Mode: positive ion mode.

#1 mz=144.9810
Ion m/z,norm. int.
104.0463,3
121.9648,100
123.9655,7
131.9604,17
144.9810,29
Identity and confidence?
Likely inorganic or metal-containing ion. Confidence 0.80. Eluted at 13.5 min.

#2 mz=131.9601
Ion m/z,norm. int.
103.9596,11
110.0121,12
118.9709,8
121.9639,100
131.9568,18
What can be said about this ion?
Likely inorganic or metal-containing ion. This scan alone may not settle the call. Confidence 0.77. Eluted at 13.5 min.

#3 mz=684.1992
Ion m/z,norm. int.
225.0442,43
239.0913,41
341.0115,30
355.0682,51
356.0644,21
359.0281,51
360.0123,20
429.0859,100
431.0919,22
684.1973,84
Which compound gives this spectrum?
Likely siloxane background ion. This scan alone may not settle the call. Confidence 0.93. Eluted at 13.6 min.

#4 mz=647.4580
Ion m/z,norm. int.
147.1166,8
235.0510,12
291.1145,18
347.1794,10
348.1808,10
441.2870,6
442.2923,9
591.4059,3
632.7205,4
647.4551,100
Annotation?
Ion formula probably C42H64O3P+. Confidence 0.53. Eluted at 13.7 min.
Possible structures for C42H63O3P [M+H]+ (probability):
- 45% Irgafos 168, CC(C)(C)c1ccc(OP(Oc2ccc(C(C)(C)C)cc2C(C)(C)C)Oc2ccc(C(C)(C)C)cc2C(C)(C)C)c(C(C)(C)C)c1
- 55% something else

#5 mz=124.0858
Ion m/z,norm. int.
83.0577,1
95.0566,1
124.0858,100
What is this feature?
Ion formula C6H10N3+; adduct and structure open. This scan alone may not settle the call. Eluted at 13.9 min.

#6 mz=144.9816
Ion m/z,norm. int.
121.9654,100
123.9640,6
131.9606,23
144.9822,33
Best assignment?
Likely inorganic or metal-containing ion. Confidence 0.80. Eluted at 13.9 min.

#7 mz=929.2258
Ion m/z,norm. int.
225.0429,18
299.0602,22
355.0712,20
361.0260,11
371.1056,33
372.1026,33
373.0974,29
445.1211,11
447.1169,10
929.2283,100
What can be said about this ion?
Likely siloxane background ion. This scan alone may not settle the call. Confidence 0.93. Eluted at 14.1 min.

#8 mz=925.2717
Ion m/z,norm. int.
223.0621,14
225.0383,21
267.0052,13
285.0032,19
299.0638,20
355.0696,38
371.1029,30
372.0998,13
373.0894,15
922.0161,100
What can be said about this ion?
Likely siloxane background ion. This scan alone may not settle the call. Confidence 0.93. Eluted at 14.1 min.

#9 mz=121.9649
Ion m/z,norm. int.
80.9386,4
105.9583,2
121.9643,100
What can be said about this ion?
Likely inorganic or metal-containing ion. This scan alone may not settle the call. Confidence 0.75. Eluted at 14.2 min.

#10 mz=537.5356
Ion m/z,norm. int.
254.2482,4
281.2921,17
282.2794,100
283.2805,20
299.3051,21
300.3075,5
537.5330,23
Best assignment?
Tentatively N-[2-(hexadecanoylamino)ethyl]hexadecanamide, CCCCCCCCCCCCCCCC(=O)NCCNC(=O)CCCCCCCCCCCCCCC or a related isomer (C34H68N2O2, [M+H]+). Likely class: Fatty Acyls. Confidence 0.67. Eluted at 14.3 min.
Possible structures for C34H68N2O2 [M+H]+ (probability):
- 67% N-[2-(hexadecanoylamino)ethyl]hexadecanamide, CCCCCCCCCCCCCCCC(=O)NCCNC(=O)CCCCCCCCCCCCCCC
- 33% something else

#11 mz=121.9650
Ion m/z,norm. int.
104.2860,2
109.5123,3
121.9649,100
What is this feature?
Likely inorganic or metal-containing ion. This scan alone may not settle the call. Confidence 0.72. Eluted at 14.3 min.

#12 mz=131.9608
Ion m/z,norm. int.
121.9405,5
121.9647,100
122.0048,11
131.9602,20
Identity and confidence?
Likely inorganic or metal-containing ion. This scan alone may not settle the call. Confidence 0.76. Eluted at 14.5 min.

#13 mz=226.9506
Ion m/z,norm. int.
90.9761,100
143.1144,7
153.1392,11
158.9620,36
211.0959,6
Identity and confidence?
Reads as salt cluster ion (C3HO4F3Na3+). This scan alone may not settle the call. Confidence 0.95. Eluted at 14.6 min.

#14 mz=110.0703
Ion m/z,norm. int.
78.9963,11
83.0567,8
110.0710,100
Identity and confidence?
Ion formula probably C5H8N3+. This scan alone may not settle the call. Eluted at 14.6 min.

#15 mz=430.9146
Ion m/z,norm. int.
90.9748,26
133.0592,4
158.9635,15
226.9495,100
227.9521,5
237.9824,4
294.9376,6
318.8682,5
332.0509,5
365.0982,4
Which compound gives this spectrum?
Likely inorganic or metal-containing ion. Confidence 0.80. Eluted at 14.6 min.

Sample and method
Mass spectrometer: maXis 4G
Run type: blank
Project: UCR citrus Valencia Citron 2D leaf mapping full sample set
